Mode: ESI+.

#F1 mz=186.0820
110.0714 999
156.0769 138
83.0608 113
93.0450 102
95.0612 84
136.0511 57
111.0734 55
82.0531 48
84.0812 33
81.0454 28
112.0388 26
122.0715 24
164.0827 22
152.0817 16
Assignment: By mass alone: 110.0714 C5H8N3+, 95.0612 C5H7N2+, 93.0450 C5H5N2+, 83.0608 C4H7N2+. Commonly read as 110.0714 (histidine immonium), though other structures fit. It comes off at 12 s.

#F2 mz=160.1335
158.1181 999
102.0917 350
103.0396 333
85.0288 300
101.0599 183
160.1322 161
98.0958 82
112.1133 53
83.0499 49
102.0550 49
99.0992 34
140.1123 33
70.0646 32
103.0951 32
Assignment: Ion formula C8H18NO2+; adduct and structure open. It comes off at 21 s.

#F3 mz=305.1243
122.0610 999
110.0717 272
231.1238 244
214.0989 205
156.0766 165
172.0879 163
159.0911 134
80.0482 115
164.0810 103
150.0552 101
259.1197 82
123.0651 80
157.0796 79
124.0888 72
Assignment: Ion C14H17N4O4+, likely [M+H]+ of C14H16N4O4; structure open. Likely class: Carboxylic acids and derivatives. It comes off at 51 s.
Chance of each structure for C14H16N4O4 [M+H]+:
  O=Cc1cccn1CCC(=O)NC(Cc1cnc[nH]1)C(=O)O (in silico): 0.14
  CC(=O)c1cccn1CC(=O)NC(Cc1cnc[nH]1)C(=O)O (in silico): 0.03
  other: 0.83
Annotated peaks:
  110.0717 C5H8N3+
  122.0610 C7H8NO+
  150.0552 C8H8NO2+
  156.0766 C6H10N3O2+
  159.0911 C10H11N2+
  172.0879 C10H10N3+
  214.0989 C12H12N3O+ loss of C2H5NO3
  231.1238 C12H15N4O+ loss of C2H2O3
  259.1197 C13H15N4O2+ loss of CH2O2

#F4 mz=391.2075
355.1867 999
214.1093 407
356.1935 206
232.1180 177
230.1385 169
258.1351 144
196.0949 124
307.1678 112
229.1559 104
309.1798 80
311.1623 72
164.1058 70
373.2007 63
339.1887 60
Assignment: Ion formula probably C17H31N2O8+. This scan alone may not settle the call. It comes off at 62 s.
Chance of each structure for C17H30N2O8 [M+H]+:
  CC(C)CC(NCC(=O)C(O)C(O)C(O)CO)C(=O)N1CCCC1C(=O)O (in silico): 0.13
  other: 0.87
Annotated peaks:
  229.1559 C11H21N2O3+
  230.1385 C11H20NO4+
  232.1180 C10H18NO5+
  258.1351 C12H20NO5+
  355.1867 C17H27N2O6+ loss of 2 H2O

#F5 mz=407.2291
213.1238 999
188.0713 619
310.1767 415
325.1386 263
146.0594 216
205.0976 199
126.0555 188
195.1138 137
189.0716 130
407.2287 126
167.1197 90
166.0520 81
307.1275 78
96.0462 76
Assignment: Ion C20H31N4O5+, likely [M+H]+ of C20H30N4O5; structure open. This scan alone may not settle the call. It comes off at 71 s.
Chance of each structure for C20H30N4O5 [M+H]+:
  O=C(O)C1CCCN1C(=O)C1CCCN1C(=O)C1CCCN1C(=O)C1CCCN1 (in silico): 0.20
  O=C(OC(=O)C1CCCN1C(=O)C1CCCN1)C1CCCN1C(=O)C1CCCN1: 0.04
  other: 0.76
Annotated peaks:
  126.0555 C6H8NO2+
  146.0594 C9H8NO+
  188.0713 C11H10NO2+
  195.1138 C10H15N2O2+
  205.0976 C11H13N2O2+
  213.1238 C10H17N2O3+
  310.1767 C15H24N3O4+ loss of C5H7NO
  407.2287 C20H31N4O5+ precursor

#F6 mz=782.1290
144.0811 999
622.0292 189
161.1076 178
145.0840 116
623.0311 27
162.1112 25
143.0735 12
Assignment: By mass alone: 161.1076 C10H13N2+, 144.0811 C10H10N+. It comes off at 95 s.

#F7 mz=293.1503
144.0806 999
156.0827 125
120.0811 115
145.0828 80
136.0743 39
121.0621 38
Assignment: Ion formula probably C15H21N2O4+. It comes off at 131 s.
Chance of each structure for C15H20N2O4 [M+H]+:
  NCCc1cn(C2OC(CO)C(O)C2O)c2ccccc12 (in silico): 0.15
  other: 0.85
Annotated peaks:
  120.0811 C8H10N+
  144.0806 C10H10N+

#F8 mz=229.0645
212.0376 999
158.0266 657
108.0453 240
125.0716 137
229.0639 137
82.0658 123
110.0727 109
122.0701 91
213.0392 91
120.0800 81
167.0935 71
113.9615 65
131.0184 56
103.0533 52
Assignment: Ion formula probably C9H13N2O3S+. This spectrum alone may not be enough to confirm it. It comes off at 166 s.
Annotated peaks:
  82.0658 C5H8N+
  108.0453 C6H6NO+
  125.0716 C6H9N2O+
  158.0266 C6H8NO2S+ loss of C3H5NO
  212.0376 C9H10NO3S+ loss of NH3
  229.0639 C9H13N2O3S+ precursor

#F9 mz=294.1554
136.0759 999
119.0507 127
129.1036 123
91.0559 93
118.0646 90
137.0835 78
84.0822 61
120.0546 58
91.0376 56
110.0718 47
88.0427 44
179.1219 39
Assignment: Tentative formulas, best first: C12H24NO7+, score 0.17. It comes off at 171 s.

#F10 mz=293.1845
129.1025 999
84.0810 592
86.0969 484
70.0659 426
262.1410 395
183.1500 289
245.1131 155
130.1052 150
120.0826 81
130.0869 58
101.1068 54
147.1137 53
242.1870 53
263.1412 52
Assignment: By mass alone: 147.1137 C6H15N2O2+, 130.0869 C6H12NO2+, 129.1025 C6H13N2O+, 86.0969 C5H12N+, 84.0810 C5H10N+, 70.0659 C4H8N+. Commonly read as 86.0969 (leucine or isoleucine immonium), 84.0810 (lysine or pipecolate immonium), 70.0659 (proline immonium), though other structures fit. It comes off at 189 s.

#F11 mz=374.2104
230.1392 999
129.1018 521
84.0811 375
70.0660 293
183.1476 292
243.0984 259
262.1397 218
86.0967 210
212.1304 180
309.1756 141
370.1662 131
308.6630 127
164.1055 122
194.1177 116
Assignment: By mass alone: 86.0967 C5H12N+, 84.0811 C5H10N+. Commonly read as 86.0967 (leucine or isoleucine immonium), 84.0811 (lysine or pipecolate immonium), though other structures fit. It comes off at 190 s.

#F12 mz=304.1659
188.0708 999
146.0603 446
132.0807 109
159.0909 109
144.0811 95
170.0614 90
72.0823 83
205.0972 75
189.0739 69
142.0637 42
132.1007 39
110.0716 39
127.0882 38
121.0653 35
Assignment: Tentatively Val-trp, CC(C)C(N)C(=O)NC(Cc1c[nH]c2ccccc12)C(=O)O or a related isomer (C16H21N3O3, [M+H]+). Likely class: Carboxylic acids and derivatives. It comes off at 196 s.
Chance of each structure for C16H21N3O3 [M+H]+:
  Val-trp, CC(C)C(N)C(=O)NC(Cc1c[nH]c2ccccc12)C(=O)O: 0.62
  2-(2-aminopentanoylamino)-3-(1H-indol-3-yl)propanoic acid, CCCC(N)C(=O)NC(Cc1c[nH]c2ccccc12)C(=O)O: 0.07
  tryptophylvaline, CC(C)C(NC(=O)C(N)Cc1c[nH]c2ccccc12)C(=O)O: 0.04
  other: 0.27
Annotated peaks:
  132.0807 C9H10N+
  144.0811 C10H10N+
  146.0603 C9H8NO+
  170.0614 C11H8NO+
  188.0708 C11H10NO2+
  205.0972 C11H13N2O2+ loss of C5H9NO

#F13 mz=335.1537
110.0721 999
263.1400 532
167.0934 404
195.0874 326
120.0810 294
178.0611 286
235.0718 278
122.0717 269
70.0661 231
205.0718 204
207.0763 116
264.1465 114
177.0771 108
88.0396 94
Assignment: By mass alone: 167.0934 C7H11N4O+, 122.0717 C6H8N3+, 120.0810 C8H10N+, 88.0396 C3H6NO2+. Commonly read as 120.0810 (phenylalanine immonium), though other structures fit. It comes off at 198 s.

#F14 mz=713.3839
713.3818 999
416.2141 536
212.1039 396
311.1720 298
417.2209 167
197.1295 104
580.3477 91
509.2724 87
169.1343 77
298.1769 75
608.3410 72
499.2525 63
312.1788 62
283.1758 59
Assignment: Ion C31H53N8O11+, likely [M+H]+ of C31H52N8O11; structure open. Likely class: Peptidomimetics. It comes off at 198 s.
Chance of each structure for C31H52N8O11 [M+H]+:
  CC(C)C(N)C(=O)N1CCCC1C(=O)NC(C(=O)N1CCCC1C(=O)NC(CC(N)=O)C(=O)NC(C(=O)NC(CO)C(=O)O)C(C)C)C(C)O (in silico): 0.15
  other: 0.85
Annotated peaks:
  169.1343 C9H17N2O+
  197.1295 C10H17N2O2+
  212.1039 C9H14N3O3+
  283.1758 C12H27O7+
  298.1769 C14H24N3O4+
  311.1720 C14H23N4O4+
  312.1788 C12H22N7O3+
  499.2525 C21H35N6O8+
  580.3477 C27H46N7O7+
  608.3410 C28H46N7O8+

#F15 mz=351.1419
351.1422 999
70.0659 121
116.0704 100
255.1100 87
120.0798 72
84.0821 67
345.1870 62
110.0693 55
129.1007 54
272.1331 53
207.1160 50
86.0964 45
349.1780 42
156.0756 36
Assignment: By mass alone: 116.0704 C5H10NO2+, 86.0964 C5H12N+, 70.0659 C4H8N+. Commonly read as 86.0964 (leucine or isoleucine immonium), 70.0659 (proline immonium), though other structures fit. It comes off at 201 s.

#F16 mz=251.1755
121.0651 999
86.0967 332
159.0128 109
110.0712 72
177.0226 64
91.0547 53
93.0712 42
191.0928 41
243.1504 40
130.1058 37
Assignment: Ion C14H23N2O2+, likely [M+H]+ of C14H22N2O2; structure open. It comes off at 201 s.
Annotated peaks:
  86.0967 C5H12N+
  91.0547 C7H7+
  121.0651 C8H9O+

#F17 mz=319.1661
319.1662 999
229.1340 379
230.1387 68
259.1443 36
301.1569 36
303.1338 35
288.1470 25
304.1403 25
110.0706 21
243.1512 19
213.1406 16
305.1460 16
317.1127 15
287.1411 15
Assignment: Ion C17H23N2O4+, likely [M+H]+ of C17H22N2O4; structure open. It comes off at 214 s.
Annotated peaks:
  229.1340 C14H17N2O+ loss of C3H6O3
  259.1443 C15H19N2O2+ loss of C2H4O2
  303.1338 C16H19N2O4+ loss of CH4
  319.1662 C17H23N2O4+ precursor

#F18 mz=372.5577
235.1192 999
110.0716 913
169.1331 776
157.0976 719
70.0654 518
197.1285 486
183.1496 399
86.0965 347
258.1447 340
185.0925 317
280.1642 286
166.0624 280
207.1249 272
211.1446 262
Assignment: By mass alone: 157.0976 C7H13N2O2+, 110.0716 C5H8N3+, 86.0965 C5H12N+, 70.0654 C4H8N+. Commonly read as 110.0716 (histidine immonium), 86.0965 (leucine or isoleucine immonium), 70.0654 (proline immonium), though other structures fit. It comes off at 217 s.

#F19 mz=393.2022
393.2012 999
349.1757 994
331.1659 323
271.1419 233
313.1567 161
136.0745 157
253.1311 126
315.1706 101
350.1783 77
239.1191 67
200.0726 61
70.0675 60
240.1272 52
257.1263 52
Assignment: No annotation. It comes off at 223 s.

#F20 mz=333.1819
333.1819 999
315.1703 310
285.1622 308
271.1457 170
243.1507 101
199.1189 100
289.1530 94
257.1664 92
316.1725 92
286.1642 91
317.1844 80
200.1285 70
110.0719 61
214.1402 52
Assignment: Ion formula probably C18H25N2O4+. It comes off at 231 s.

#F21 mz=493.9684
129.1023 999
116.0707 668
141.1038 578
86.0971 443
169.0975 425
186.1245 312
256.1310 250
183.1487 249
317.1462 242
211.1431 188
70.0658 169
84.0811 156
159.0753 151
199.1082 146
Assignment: By mass alone: 169.0975 C8H13N2O2+, 129.1023 C6H13N2O+, 116.0707 C5H10NO2+, 86.0971 C5H12N+, 84.0811 C5H10N+, 70.0658 C4H8N+. Commonly read as 86.0971 (leucine or isoleucine immonium), 84.0811 (lysine or pipecolate immonium), 70.0658 (proline immonium), though other structures fit. It comes off at 232 s.

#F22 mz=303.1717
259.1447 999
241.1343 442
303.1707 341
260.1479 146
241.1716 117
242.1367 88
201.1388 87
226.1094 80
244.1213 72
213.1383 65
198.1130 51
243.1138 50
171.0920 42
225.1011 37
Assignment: Tentative formulas, best first: C17H23N2O3+, score 0.68. The first would be C17H22N2O3 as [M+H]+. Assuming C17H23N2O3+: main product ions: 259.1447 C15H19N2O2+, 243.1138 C14H15N2O2+, 241.1343 C15H17N2O+, 213.1383 C14H17N2+, 201.1388 C13H17N2+, 198.1130 C10H16NO3+, 171.0920 C11H11N2+. It comes off at 239 s.

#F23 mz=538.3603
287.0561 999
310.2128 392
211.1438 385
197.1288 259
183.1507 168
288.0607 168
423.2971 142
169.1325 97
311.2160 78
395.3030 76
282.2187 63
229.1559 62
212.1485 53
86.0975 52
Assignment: Ion C27H48N5O6+, likely [M+H]+ of C27H47N5O6; structure open. It comes off at 252 s.
Chance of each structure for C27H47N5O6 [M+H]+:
  CC(C)CC(N)C(=O)N1CCCC1C(=O)NC(C(=O)NC(CC(C)C)C(=O)N1CCCC1C(=O)O)C(C)C (in silico): 0.09
  CCC(C)C(NC(=O)C(NC(=O)C1CCCN1)C(C)C)C(=O)NC(C(=O)N1CCCC1C(=O)O)C(C)CC (in silico): 0.03
  CCC(C)C(NC(=O)C(NC(=O)C1CCCN1)C(C)C)C(=O)NC(CC(C)C)C(=O)N1CCCC1C(=O)O (in silico): 0.03
  other: 0.85
Annotated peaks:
  86.0975 C5H12N+
  197.1288 C10H17N2O2+
  211.1438 C11H19N2O2+
  229.1559 C11H21N2O3+
  282.2187 C15H28N3O2+
  310.2128 C16H28N3O3+
  395.3030 C21H39N4O3+
  423.2971 C22H39N4O4+

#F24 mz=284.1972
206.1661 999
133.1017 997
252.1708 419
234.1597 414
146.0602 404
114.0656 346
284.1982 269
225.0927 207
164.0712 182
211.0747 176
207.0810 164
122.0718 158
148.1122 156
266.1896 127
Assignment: Ion formula probably C14H26N3O3+. It comes off at 252 s.
Annotated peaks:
  114.0656 C4H8N3O+
  122.0718 C6H8N3+
  133.1017 C10H13+
  146.0602 C9H8NO+
  148.1122 C10H14N+
  206.1661 C12H20N3+ loss of C2H6O3
  234.1597 C13H20N3O+ loss of CH6O2
  252.1708 C13H22N3O2+ loss of CH4O
  284.1982 C14H26N3O3+ precursor

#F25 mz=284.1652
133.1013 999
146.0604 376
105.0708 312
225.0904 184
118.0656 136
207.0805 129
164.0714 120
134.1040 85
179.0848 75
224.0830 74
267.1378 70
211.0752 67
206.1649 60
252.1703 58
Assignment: Likely 2-phenyl-2-[(4-propan-2-ylphenyl)methylamino]acetic acid, CC(C)c1ccc(CNC(C(=O)O)c2ccccc2)cc1 (C18H21NO2, [M+H]+). Likely class: Prenol lipids. It comes off at 253 s.
Chance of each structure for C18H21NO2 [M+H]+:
  2-phenyl-2-[(4-propan-2-ylphenyl)methylamino]acetic acid, CC(C)c1ccc(CNC(C(=O)O)c2ccccc2)cc1: 0.78
  other: 0.22
Annotated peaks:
  105.0708 C8H9+
  118.0656 C8H8N+
  133.1013 C10H13+
  146.0604 C9H8NO+
  164.0714 C9H10NO2+
  207.0805 C15H11O+ loss of C3H11NO
  211.0752 C14H11O2+ loss of C4H11N
  267.1378 C18H19O2+ loss of NH3

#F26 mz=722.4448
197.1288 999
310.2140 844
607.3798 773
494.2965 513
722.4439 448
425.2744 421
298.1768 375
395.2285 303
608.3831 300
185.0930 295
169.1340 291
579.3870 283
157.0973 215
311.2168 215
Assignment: Ion C35H60N7O9+, likely [M+H]+ of C35H59N7O9; structure open. Likely class: Polypeptides. It comes off at 261 s.
Annotated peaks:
  157.0973 C7H13N2O2+
  169.1340 C9H17N2O+
  185.0930 C8H13N2O3+
  197.1288 C10H17N2O2+
  298.1768 C14H24N3O4+
  310.2140 C16H28N3O3+
  579.3870 C29H51N6O6+
  722.4439 C35H60N7O9+ precursor

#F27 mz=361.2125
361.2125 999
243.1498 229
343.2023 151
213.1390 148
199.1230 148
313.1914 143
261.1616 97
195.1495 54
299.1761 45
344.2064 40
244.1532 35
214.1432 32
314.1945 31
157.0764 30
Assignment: Precursor loses H2O to 343.2023. Tentative formulas, best first: C20H29N2O4+, score 0.90; C16H35NaO5P+, score 0.09. The first would be C20H28N2O4 as [M+H]+. Assuming C20H29N2O4+: fragments: 343.2023 C20H27N2O3+, 313.1914 C19H25N2O2+, 299.1761 C18H23N2O2+, 243.1498 C15H19N2O+, 213.1390 C14H17N2+, 199.1230 C13H15N2+, 195.1495 C11H19N2O+, 157.0764 C10H9N2+. It comes off at 263 s.

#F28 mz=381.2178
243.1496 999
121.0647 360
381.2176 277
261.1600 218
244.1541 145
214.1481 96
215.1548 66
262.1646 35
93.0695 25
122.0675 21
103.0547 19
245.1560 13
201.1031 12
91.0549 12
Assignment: Ion C23H29N2O3+, likely [M+H]+ of C23H28N2O3; structure open. It comes off at 268 s.
Annotated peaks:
  121.0647 C8H9O+
  215.1548 C14H19N2+
  243.1496 C15H19N2O+
  261.1600 C15H21N2O2+
  381.2176 C23H29N2O3+ precursor

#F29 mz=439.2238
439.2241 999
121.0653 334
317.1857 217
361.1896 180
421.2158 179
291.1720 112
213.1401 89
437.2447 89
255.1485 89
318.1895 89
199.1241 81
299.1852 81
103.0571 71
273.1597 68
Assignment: Ion formula probably C25H31N2O5+. It comes off at 280 s.
Chance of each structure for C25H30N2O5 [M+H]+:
  COc1ccc(CN2C(=O)COCC2C(O)c2ccc(NC(=O)C3CCCC3)cc2)cc1: 0.14
  COc1ccccc1CN1C(=O)COCC1C(O)c1ccc(NC(=O)C2CCCC2)cc1: 0.12
  COc1ccc(CNCC2OC(Cc3cc(COc4ccccc4)on3)CCC2O)cc1: 0.07
  COc1ccc(CN2C(=O)COC(c3ccc(NC(=O)C4CCCC4)cc3)C2CO)cc1: 0.06
  COc1ccc(CNCC2OC(Cc3cc(-c4ccc(OC)cc4)on3)CCC2O)cc1: 0.04
  other: 0.57
Annotated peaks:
  121.0653 C8H9O+
  199.1241 C13H15N2+
  273.1597 C16H21N2O2+
  291.1720 C16H23N2O3+
  317.1857 C18H25N2O3+
  361.1896 C20H27NO5+•
  439.2241 C25H31N2O5+ precursor

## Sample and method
Source given for the study: food metagenome
Mass spectrometer: maXis
Sample: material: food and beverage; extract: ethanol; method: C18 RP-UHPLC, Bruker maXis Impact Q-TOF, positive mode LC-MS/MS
Dataset: Global Foodomics dataset 3500
Repository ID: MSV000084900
